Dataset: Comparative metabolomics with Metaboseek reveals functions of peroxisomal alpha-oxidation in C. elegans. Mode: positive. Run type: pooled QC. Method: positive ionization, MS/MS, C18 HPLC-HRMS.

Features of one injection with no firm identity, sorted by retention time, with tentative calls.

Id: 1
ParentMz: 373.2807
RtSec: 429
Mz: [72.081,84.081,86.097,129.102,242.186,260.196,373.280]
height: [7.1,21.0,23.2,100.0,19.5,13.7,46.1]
Tentatively Lys-Ile-Leu, CCC(C)C(NC(=O)C(N)CCCCN)C(=O)NC(CC(C)C)C(=O)O or a related isomer (C18H36N4O4, [M+H]+). Likely class: Polypeptides.
Peak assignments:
  373.280 precursor
  260.196 C12H26N3O3+ loss of C6H11NO
  242.186 C12H24N3O2+ loss of C6H13NO2
  129.102 C6H13N2O+
  86.097 C5H12N+
  84.081 C5H10N+
  72.081 C4H10N+

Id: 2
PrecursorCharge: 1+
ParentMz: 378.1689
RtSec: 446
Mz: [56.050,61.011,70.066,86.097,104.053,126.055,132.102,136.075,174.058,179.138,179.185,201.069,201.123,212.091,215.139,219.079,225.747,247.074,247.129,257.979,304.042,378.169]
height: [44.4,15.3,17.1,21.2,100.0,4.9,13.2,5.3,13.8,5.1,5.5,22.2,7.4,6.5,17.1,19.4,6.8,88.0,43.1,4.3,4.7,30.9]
Tentatively Met-Asp-Leu, CSCCC(N)C(=O)NC(CC(=O)O)C(=O)NC(CC(C)C)C(=O)O or a related isomer (C15H27N3O6S, [M+H]+).
Peak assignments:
  378.169 precursor
  247.129 C10H19N2O5+ loss of C5H9NOS
  247.074 C9H15N2O4S+ loss of C6H13NO2
  219.079 C8H15N2O3S+ loss of C7H13NO3
  215.139 C10H19N2O3+ loss of C5H9NO3S
  212.091 C10H14NO4+ loss of C5H14N2O2S
  201.123 C9H17N2O3+ loss of C6H11NO3S
  201.069 C8H13N2O2S+ loss of C7H15NO4
  179.138 C7H19N2O3+ loss of C8H9NO3S
  174.058 C7H12NO2S+
  136.075 C8H10NO+
  132.102 C6H14NO2+
  126.055 C6H8NO2+
  104.053 C4H10NS+
  86.097 C5H12N+
  70.066 C4H8N+
  61.011 C2H5S+
  56.050 C3H6N+
Ranked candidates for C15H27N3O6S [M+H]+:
  Met-Asp-Leu, CSCCC(N)C(=O)NC(CC(=O)O)C(=O)NC(CC(C)C)C(=O)O 40%
  Met-Asp-Ile, CCC(C)C(NC(=O)C(CC(=O)O)NC(=O)C(N)CCSC)C(=O)O 5%
  not listed 55%

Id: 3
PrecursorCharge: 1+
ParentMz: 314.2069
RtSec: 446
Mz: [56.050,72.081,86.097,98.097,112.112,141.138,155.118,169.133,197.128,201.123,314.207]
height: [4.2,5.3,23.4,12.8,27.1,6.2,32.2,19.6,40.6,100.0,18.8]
C15H28N3O4+; most likely C15H27N3O4 as [M+H]+. No structure assigned. Likely class: Carboxylic acids and derivatives.
Peak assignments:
  314.207 precursor
  201.123 C9H17N2O3+ loss of C6H11NO
  197.128 C10H17N2O2+ loss of C5H11NO2
  169.133 C9H17N2O+ loss of C6H11NO3
  155.118 C8H15N2O+ loss of C7H13NO3
  141.138 C8H17N2+ loss of C7H11NO4
  112.112 C7H14N+
  98.097 C6H12N+
  86.097 C5H12N+
  72.081 C4H10N+
  56.050 C3H6N+

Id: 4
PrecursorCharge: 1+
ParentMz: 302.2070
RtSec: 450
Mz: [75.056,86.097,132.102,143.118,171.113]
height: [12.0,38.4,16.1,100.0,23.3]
Tentatively Gly-Leu-Ile, CCC(C)C(NC(=O)C(CC(C)C)NC(=O)CN)C(=O)O or a related isomer (C14H27N3O4, [M+H]+).
Peak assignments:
  171.113 C8H15N2O2+ loss of C6H13NO2
  143.118 C7H15N2O+ loss of C7H13NO3
  132.102 C6H14NO2+ loss of C8H14N2O2
  86.097 C5H12N+
  75.056 C2H7N2O+
Ranked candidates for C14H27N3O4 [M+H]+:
  Gly-Ile-Ile, CCC(C)C(NC(=O)C(NC(=O)CN)C(C)CC)C(=O)O 17%
  Gly-Leu-Ile, CCC(C)C(NC(=O)C(CC(C)C)NC(=O)CN)C(=O)O 5%
  Gly-Ile-Leu, CCC(C)C(NC(=O)CN)C(=O)NC(CC(C)C)C(=O)O 4%
  not listed 74%

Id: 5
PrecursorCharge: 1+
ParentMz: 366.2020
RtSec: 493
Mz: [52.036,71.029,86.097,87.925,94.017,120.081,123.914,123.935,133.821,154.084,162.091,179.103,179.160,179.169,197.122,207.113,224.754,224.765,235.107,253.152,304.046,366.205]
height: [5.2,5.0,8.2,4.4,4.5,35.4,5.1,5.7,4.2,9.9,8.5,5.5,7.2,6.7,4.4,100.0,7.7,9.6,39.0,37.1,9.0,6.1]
C18H28N3O5+; most likely C18H27N3O5 as [M+H]+. No structure assigned. Likely class: Polypeptides. This scan alone may not settle the call.
Peak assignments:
  366.205 precursor
  235.107 C12H15N2O3+ loss of C6H13NO2
  207.113 C11H15N2O2+ loss of C7H13NO3
  179.103 C6H15N2O4+ loss of C12H13NO
  162.091 C10H12NO+
  120.081 C8H10N+
  86.097 C5H12N+
Ranked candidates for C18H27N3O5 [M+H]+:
  Phe-Ser-Leu, CC(C)CC(NC(=O)C(CO)NC(=O)C(N)Cc1ccccc1)C(=O)O 28%
  Phe-Ser-Ile, CCC(C)C(NC(=O)C(CO)NC(=O)C(N)Cc1ccccc1)C(=O)O 6%
  not listed 66%

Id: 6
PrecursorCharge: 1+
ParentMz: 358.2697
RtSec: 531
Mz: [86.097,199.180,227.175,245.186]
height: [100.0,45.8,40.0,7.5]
C18H36N3O4+; most likely C18H35N3O4 as [M+H]+. No structure assigned.
Peak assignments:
  245.186 C12H25N2O3+ loss of C6H11NO
  227.175 C12H23N2O2+ loss of C6H13NO2
  199.180 C11H23N2O+ loss of C7H13NO3
  86.097 C5H12N+
Ranked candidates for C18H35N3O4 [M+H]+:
  Leu-leu-leu, CC(C)CC(N)C(=O)NC(CC(C)C)C(=O)NC(CC(C)C)C(=O)O 15%
  Ile-Ile-Ile, CCC(C)C(N)C(=O)NC(C(=O)NC(C(=O)O)C(C)CC)C(C)CC 4%
  not listed 81%

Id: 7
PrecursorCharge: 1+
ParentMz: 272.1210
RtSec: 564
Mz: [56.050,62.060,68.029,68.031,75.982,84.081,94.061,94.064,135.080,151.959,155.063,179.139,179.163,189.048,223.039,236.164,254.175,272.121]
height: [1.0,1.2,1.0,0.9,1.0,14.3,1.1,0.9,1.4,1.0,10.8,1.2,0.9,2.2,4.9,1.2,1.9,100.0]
Fragments with one fitting formula: 84.081 C5H10N+, 62.060 C2H8NO+, 56.050 C3H6N+. Often a marker: 84.081 (lysine or pipecolate immonium); isomers are possible. No formula scored well. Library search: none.

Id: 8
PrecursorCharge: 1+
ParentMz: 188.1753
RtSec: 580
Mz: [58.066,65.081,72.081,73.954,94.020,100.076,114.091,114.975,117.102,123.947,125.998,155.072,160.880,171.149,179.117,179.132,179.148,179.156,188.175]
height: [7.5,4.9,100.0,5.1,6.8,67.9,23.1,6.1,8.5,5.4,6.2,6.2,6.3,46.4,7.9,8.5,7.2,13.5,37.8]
Tentatively N1-Acetylspermidine, CC(=O)NCCCNCCCCN or a related isomer (C9H21N3O, [M+H]+). Likely class: Carboximidic acids and derivatives.
Peak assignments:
  188.175 precursor
  171.149 C9H19N2O+ loss of NH3
  117.102 C5H13N2O+ loss of C4H9N
  114.091 C6H12NO+ loss of C3H10N2
  100.076 C5H10NO+ loss of C4H12N2
  72.081 C4H10N+ loss of C5H12N2O
  58.066 C3H8N+ loss of C6H14N2O
Ranked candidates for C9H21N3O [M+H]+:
  N1-Acetylspermidine, CC(=O)NCCCNCCCCN 34%
  not listed 66%

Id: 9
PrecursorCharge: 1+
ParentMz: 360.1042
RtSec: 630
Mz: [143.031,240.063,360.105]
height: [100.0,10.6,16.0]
Best ion formula, uncertain: C16H19NNaO7+.
Peak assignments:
  360.105 precursor
  240.063 C12H11NNaO3+ loss of C4H8O4
  143.031 C4H8NaO4+

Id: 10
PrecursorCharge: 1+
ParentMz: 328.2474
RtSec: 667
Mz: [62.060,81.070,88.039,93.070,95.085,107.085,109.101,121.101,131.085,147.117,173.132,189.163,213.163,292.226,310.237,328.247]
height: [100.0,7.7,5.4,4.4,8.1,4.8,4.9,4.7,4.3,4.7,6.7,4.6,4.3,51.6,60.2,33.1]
Tentatively the lipid NAE 16:2;O2 (C18H33NO4, [M+H]+).
Peak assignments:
  328.247 precursor
  310.237 C18H32NO3+ loss of H2O
  292.226 C18H30NO2+ loss of 2 H2O
  213.163 C16H21+ loss of C2H13NO4
  173.132 C13H17+ loss of C5H17NO4
  147.117 C11H15+ loss of C7H19NO4
  131.085 C10H11+ loss of C8H23NO4
  121.101 C9H13+
  109.101 C8H13+
  107.085 C8H11+
  95.085 C7H11+
  93.070 C7H9+
  88.039 C3H6NO2+
  81.070 C6H9+
  62.060 C2H8NO+

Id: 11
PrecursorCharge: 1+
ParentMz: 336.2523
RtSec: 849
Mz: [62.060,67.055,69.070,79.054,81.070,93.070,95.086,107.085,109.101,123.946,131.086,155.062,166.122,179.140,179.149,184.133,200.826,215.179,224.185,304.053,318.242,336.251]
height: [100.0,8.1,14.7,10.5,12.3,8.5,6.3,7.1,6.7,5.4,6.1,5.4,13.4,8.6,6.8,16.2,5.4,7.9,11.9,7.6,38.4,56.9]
Tentatively the lipid NAE 18:4;O (C20H33NO3, [M+H]+).
Peak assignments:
  336.251 precursor
  318.242 C20H32NO2+ loss of H2O
  215.179 C16H23+ loss of C4H11NO3
  184.133 C10H18NO2+ loss of C10H16O
  166.122 C10H16NO+ loss of C10H18O2
  131.086 C10H11+
  109.101 C8H13+
  107.085 C8H11+
  95.086 C7H11+
  93.070 C7H9+
  81.070 C6H9+
  79.054 C6H7+
  69.070 C5H9+
  67.055 C5H7+
  62.060 C2H8NO+

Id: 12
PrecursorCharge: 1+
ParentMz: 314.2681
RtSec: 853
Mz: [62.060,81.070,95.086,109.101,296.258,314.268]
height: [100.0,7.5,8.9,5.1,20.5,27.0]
C18H36NO3+; most likely C18H35NO3 as [M+H]+. No structure assigned. Likely class: Organonitrogen compounds.
Peak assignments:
  314.268 precursor
  296.258 C18H34NO2+ loss of H2O
  109.101 C8H13+
  95.086 C7H11+
  81.070 C6H9+
  62.060 C2H8NO+

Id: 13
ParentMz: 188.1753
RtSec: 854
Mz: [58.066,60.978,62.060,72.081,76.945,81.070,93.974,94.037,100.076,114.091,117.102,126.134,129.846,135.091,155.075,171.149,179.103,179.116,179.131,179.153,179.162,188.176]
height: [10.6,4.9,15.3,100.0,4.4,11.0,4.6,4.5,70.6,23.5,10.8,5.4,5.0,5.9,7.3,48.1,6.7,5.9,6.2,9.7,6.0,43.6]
Tentatively N1-Acetylspermidine, CC(=O)NCCCNCCCCN (C9H21N3O, [M+H]+). Likely class: Carboximidic acids and derivatives.
Peak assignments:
  188.176 precursor
  171.149 C9H19N2O+ loss of NH3
  117.102 C5H13N2O+ loss of C4H9N
  114.091 C6H12NO+ loss of C3H10N2
  100.076 C5H10NO+ loss of C4H12N2
  81.070 C6H9+ loss of C3H13N3O
  72.081 C4H10N+ loss of C5H12N2O
  62.060 C2H8NO+ loss of C7H14N2
  58.066 C3H8N+ loss of C6H14N2O
Ranked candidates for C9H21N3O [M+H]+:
  N1-Acetylspermidine, CC(=O)NCCCNCCCCN 51%
  not listed 49%

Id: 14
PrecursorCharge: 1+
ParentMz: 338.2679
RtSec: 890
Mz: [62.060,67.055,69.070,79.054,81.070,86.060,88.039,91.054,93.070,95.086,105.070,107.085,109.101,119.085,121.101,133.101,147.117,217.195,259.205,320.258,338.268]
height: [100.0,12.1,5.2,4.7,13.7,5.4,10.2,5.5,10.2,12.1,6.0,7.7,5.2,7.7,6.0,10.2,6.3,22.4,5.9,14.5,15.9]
Tentatively the lipid NAE 18:3;O (C20H35NO3, [M+H]+).
Peak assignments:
  338.268 precursor
  320.258 C20H34NO2+ loss of H2O
  259.205 C18H27O+ loss of C2H9NO2
  217.195 C16H25+ loss of C4H11NO3
  147.117 C11H15+ loss of C9H21NO3
  133.101 C10H13+
  121.101 C9H13+
  119.085 C9H11+
  109.101 C8H13+
  107.085 C8H11+
  105.070 C8H9+
  95.086 C7H11+
  93.070 C7H9+
  91.054 C7H7+
  88.039 C3H6NO2+
  86.060 C4H8NO+
  81.070 C6H9+
  79.054 C6H7+
  69.070 C5H9+
  67.055 C5H7+
  62.060 C2H8NO+

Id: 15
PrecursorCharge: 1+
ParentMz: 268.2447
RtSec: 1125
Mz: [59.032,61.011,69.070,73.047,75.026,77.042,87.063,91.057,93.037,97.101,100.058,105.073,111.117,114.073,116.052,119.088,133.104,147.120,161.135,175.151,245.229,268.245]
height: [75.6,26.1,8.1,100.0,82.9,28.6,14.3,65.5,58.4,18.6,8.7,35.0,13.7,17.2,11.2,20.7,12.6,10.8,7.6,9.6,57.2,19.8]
No formula scored well. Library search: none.

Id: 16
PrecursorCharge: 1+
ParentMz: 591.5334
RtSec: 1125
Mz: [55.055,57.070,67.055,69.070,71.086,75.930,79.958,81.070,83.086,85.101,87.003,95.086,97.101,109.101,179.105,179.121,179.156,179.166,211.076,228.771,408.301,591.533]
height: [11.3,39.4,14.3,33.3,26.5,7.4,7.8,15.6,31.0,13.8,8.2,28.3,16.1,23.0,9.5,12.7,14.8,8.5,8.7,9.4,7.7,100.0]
Best ion formula, uncertain: C38H71O4+. Likely class: Glycerolipids.
Peak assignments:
  591.533 precursor
  109.101 C8H13+
  97.101 C7H13+
  95.086 C7H11+
  85.101 C6H13+
  83.086 C6H11+
  81.070 C6H9+
  71.086 C5H11+
  69.070 C5H9+
  67.055 C5H7+
  57.070 C4H9+
  55.055 C4H7+

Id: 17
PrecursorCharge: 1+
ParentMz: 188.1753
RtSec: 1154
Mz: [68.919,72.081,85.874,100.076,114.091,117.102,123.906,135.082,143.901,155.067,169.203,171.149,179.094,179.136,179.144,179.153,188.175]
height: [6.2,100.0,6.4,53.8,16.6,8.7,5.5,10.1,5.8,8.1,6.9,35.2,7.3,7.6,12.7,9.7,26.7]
Best ion formula, uncertain: C9H22N3O+. This spectrum alone may not be enough to confirm it.
Peak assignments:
  188.175 precursor
  171.149 C9H19N2O+ loss of NH3
  117.102 C5H13N2O+ loss of C4H9N
  114.091 C6H12NO+ loss of C3H10N2
  100.076 C5H10NO+ loss of C4H12N2
  72.081 C4H10N+ loss of C5H12N2O
Ranked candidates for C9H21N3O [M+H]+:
  N1-Acetylspermidine, CC(=O)NCCCNCCCCN 51%
  not listed 49%
